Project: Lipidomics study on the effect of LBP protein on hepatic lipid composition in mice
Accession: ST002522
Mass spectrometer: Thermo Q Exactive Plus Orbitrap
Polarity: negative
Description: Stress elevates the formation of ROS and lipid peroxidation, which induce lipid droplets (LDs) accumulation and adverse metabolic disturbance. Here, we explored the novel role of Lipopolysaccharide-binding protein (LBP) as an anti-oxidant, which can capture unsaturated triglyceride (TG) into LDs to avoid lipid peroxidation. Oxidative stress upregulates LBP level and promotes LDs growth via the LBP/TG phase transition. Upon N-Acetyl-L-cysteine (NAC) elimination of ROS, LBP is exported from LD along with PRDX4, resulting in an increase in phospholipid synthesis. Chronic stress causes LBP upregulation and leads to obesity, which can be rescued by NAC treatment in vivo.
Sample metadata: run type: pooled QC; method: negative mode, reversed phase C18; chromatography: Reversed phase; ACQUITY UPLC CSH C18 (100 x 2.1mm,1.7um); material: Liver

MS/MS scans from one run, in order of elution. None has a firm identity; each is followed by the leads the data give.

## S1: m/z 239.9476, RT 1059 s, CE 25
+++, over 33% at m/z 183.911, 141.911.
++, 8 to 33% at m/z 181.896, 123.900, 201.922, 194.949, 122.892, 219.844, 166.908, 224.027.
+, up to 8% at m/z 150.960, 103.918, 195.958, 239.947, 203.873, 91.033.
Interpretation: Reads as inorganic or metal-containing ion.

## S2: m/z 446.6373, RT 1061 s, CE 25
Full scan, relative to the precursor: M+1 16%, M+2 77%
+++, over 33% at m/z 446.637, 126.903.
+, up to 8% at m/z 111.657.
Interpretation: Reads as inorganic or metal-containing ion. A better scan would help confirm this.

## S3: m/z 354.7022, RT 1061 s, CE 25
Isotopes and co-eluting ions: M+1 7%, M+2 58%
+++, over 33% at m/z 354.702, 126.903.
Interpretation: Reads as inorganic or metal-containing ion. A better scan would help confirm this.

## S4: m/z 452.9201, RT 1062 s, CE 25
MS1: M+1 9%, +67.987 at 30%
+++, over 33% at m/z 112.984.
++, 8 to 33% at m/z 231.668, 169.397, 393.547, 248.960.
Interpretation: Likely salt cluster ion: C7H3O10F6Na4-.

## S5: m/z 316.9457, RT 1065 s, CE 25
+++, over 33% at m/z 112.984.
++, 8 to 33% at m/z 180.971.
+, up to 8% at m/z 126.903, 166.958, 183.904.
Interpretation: Likely salt cluster ion: C5HO6F6Na2-. The spectrum may be mixed.

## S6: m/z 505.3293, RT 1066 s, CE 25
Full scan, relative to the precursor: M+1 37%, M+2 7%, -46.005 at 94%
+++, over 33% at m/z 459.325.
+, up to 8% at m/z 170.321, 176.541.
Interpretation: Tentative composition C33H45O4-. A better scan would help confirm this.

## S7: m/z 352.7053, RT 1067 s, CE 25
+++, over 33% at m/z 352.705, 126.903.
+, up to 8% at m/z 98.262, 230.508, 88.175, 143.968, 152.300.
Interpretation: Reads as inorganic or metal-containing ion. A better scan would help confirm this.

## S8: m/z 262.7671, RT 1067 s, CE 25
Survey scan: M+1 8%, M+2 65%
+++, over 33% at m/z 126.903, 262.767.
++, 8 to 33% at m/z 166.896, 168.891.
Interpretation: Reads as inorganic or metal-containing ion.

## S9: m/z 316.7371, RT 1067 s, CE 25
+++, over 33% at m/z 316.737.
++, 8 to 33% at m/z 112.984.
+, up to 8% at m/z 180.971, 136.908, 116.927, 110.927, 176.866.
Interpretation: Reads as inorganic or metal-containing ion.

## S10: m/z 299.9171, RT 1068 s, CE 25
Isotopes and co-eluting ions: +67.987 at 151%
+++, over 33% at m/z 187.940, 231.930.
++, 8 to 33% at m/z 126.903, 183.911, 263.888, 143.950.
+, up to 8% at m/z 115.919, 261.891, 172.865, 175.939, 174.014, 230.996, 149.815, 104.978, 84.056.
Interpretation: Reads as inorganic or metal-containing ion.

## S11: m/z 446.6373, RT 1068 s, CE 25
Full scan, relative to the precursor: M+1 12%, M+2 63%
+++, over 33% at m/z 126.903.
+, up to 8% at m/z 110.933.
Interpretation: Reads as inorganic or metal-containing ion. A better scan would help confirm this.

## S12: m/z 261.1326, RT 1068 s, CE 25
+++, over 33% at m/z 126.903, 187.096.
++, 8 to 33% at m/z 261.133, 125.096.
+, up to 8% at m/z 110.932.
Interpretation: Tentative composition C12H21O6-. A better scan would help confirm this. The spectrum may be mixed.

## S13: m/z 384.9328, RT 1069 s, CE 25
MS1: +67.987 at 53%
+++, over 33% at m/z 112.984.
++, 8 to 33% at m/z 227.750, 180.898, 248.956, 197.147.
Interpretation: Reads as inorganic or metal-containing ion.

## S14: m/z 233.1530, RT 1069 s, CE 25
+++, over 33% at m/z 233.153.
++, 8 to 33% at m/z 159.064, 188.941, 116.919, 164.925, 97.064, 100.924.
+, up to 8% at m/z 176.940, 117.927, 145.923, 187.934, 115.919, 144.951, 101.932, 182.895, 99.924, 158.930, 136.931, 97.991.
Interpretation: Reads as inorganic or metal-containing ion. A better scan would help confirm this. The spectrum may be mixed.

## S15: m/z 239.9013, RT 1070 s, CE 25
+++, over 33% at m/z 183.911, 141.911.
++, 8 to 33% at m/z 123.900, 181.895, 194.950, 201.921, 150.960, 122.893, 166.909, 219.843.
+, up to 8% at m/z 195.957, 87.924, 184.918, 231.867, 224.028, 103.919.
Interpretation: Reads as inorganic or metal-containing ion. The spectrum may be mixed.
